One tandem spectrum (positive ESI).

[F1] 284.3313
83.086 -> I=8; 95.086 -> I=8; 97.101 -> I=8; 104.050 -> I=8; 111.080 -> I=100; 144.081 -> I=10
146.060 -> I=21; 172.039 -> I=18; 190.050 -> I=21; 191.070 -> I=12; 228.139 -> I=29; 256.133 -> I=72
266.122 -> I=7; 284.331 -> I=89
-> Ion formula C19H42N+; adduct and structure open. A better scan would help confirm this. Much of the strong signal is not assigned to this ion. RT 10.0 min.

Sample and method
Source given for the study: environmental samples
Instrument: Q Exactive
Study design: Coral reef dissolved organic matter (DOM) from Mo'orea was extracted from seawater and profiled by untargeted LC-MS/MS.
Material: seawater DOM (PPL extract)
Setting: coral reef, Mo'orea
Method: Q Exactive LC-MS/MS, PPL extract
Study: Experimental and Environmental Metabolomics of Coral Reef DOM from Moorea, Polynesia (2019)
